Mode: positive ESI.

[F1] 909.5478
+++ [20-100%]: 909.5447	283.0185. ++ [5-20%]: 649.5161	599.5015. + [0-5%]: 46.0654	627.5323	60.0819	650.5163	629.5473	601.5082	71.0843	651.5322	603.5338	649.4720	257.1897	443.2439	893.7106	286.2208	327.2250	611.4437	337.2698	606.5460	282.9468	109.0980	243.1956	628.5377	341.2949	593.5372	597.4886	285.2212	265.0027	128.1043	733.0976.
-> Probably PI 38:4, C47H83O13P, as [M+Na]+.
Peaks: 909.5447 precursor; 283.0185 C6H13NaO9P+

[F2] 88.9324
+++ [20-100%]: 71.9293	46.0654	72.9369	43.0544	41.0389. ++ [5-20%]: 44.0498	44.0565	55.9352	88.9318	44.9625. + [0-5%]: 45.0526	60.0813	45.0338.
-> Probably not a sample metabolite as such: iron adduct ion, FeHO2+.

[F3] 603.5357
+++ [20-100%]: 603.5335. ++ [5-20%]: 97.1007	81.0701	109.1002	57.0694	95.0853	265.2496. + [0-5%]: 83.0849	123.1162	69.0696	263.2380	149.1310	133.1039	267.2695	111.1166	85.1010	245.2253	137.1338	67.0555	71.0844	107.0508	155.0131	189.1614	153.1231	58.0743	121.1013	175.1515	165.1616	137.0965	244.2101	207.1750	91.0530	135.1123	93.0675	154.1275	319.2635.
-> C39H71O4+; most likely C39H72O5 as [M+H-H2O]+. No structure assigned.
Peaks: 603.5335 precursor; 319.2635 C21H35O2+; 245.2253 C18H29+; 207.1750 C14H23O+; 137.0965 C9H13O+; 123.1162 C9H15+; 121.1013 C9H13+; 111.1166 C8H15+; 109.1002 C8H13+; 97.1007 C7H13+; 95.0853 C7H11+; 85.1010 C6H13+; 83.0849 C6H11+; 81.0701 C6H9+; 69.0696 C5H9+; 57.0694 C4H9+

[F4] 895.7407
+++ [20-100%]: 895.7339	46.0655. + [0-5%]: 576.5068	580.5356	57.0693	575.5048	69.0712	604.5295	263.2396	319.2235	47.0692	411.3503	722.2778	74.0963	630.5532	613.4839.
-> The ion is C55H100NaO7+. Another ion of the same compound would help confirm this.

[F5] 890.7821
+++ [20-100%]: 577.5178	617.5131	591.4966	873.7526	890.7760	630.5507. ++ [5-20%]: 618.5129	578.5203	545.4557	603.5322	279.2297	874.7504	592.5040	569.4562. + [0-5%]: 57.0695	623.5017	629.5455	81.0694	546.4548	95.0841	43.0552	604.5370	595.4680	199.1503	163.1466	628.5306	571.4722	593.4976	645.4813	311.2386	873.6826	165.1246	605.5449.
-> Best ion formula, uncertain: C55H104NO7+.
Peaks: 890.7760 precursor; 874.7504 C54H100NO7+ (CH4 lost); 873.7526 C55H101O7+ (NH3 lost); 617.5131 C39H69O5+; 603.5322 C39H71O4+; 591.4966 C37H67O5+; 577.5178 C37H69O4+; 545.4557 C35H61O4+; 57.0695 C4H9+

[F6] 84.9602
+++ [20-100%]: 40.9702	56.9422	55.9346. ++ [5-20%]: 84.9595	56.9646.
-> Likely inorganic or metal-containing ion.

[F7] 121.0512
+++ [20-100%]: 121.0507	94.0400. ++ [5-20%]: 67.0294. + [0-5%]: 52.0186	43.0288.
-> Likely Purine, c1ncc2nc[nH]c2n1 (C5H4N4, [M+H]+).
Chance of each structure for C5H4N4 [M+H]+: 0.86 Purine, c1ncc2nc[nH]c2n1; 0.14 none of these
Peaks: 121.0507 precursor; 94.0400 C4H4N3+ (HCN lost); 67.0294 C3H3N2+ (C2H2N2 lost); 52.0186 C3H2N+ (C2H3N3 lost)

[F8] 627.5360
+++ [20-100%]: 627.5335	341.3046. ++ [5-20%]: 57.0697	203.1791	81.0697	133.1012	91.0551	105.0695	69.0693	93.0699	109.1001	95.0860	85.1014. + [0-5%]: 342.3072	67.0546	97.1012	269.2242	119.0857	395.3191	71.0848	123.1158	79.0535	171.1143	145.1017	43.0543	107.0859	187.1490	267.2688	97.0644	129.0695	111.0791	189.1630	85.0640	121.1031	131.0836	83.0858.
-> Best ion formula, uncertain: C41H71O4+.
Peaks: 627.5335 precursor; 341.3046 C21H41O3+; 267.2688 C18H35O+; 203.1791 C15H23+; 145.1017 C11H13+; 133.1012 C10H13+; 129.0695 C10H9+; 123.1158 C9H15+; 119.0857 C9H11+; 109.1001 C8H13+; 107.0859 C8H11+; 105.0695 C8H9+; 97.1012 C7H13+; 97.0644 C6H9O+; 95.0860 C7H11+; 93.0699 C7H9+; 85.1014 C6H13+; 81.0697 C6H9+; 79.0535 C6H7+; 71.0848 C5H11+; 69.0693 C5H9+; 67.0546 C5H7+; 57.0697 C4H9+; 43.0543 C3H7+

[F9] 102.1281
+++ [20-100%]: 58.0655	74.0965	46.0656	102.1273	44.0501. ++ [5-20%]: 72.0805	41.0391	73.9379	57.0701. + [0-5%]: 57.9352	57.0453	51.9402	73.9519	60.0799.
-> Likely Triethylamine, CCN(CC)CC (C6H15N, [M+H]+). Likely class: Organonitrogen compounds.
Chance of each structure for C6H15N [M+H]+: 0.80 Triethylamine, CCN(CC)CC; 0.20 none of these
Peaks: 102.1273 precursor; 74.0965 C4H12N+ (C2H4 lost); 72.0805 C4H10N+ (C2H6 lost); 58.0655 C3H8N+ (C3H8 lost); 57.0701 C4H9+ (C2H7N lost); 46.0656 C2H8N+ (C4H8 lost); 44.0501 C2H6N+ (C4H10 lost); 41.0391 C3H5+ (C3H11N lost)

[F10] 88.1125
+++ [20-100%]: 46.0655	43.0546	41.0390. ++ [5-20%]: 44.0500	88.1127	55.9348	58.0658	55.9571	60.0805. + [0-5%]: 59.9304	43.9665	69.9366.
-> C5H14N+; most likely C5H13N as [M+H]+. No structure assigned. Likely class: Organonitrogen compounds.
Chance of each structure for C5H13N [M+H]+: 0.16 N-ethylpropan-1-amine, CCCNCC; 0.08 N,N-dimethylpropan-1-amine, CCCN(C)C; 0.04 N-ethylpropan-2-amine, CCNC(C)C; 0.03 methanidyl-methyl-propan-2-ylazanium, [CH2-][NH+](C)C(C)C; 0.69 none of these
Peaks: 88.1127 precursor; 60.0805 C3H10N+ (C2H4 lost); 58.0658 C3H8N+ (C2H6 lost); 46.0655 C2H8N+ (C3H6 lost); 44.0500 C2H6N+ (C3H8 lost); 43.0546 C3H7+ (C2H7N lost); 41.0390 C3H5+ (C2H9N lost)

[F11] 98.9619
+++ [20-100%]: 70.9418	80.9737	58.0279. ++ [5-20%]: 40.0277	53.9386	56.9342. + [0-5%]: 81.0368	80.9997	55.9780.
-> Likely inorganic or metal-containing ion.

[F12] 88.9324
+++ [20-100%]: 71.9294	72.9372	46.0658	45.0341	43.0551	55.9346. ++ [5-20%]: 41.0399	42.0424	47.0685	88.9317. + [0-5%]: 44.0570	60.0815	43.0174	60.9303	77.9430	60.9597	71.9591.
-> Probably not a sample metabolite as such: iron adduct ion, FeHO2+.

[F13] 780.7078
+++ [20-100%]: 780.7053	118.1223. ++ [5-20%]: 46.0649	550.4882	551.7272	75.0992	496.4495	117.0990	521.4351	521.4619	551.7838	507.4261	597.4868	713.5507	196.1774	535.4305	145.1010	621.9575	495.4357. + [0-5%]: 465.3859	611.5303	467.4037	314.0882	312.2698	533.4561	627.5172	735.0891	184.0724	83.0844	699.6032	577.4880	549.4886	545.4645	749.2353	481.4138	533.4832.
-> Small ions: 145.1010 C11H13+, 118.1223 C6H16NO+, 46.0649 C2H8N+.

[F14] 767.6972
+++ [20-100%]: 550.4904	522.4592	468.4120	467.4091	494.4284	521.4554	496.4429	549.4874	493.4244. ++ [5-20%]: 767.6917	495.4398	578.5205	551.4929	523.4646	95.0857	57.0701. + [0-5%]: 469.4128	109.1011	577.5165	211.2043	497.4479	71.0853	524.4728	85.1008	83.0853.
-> Small ions: 95.0857 C7H11+, 57.0701 C4H9+.

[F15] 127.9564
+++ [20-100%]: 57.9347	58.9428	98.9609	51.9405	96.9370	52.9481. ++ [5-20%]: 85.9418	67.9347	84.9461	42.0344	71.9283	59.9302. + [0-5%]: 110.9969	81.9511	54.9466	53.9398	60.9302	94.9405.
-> Likely inorganic or metal-containing ion.

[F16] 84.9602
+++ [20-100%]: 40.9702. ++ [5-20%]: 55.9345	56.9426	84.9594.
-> Likely inorganic or metal-containing ion.

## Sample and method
Sample origin: Homo sapiens
MS platform: 6545 Q-TOF LC/MS
Dose: 50 uL injection
Study: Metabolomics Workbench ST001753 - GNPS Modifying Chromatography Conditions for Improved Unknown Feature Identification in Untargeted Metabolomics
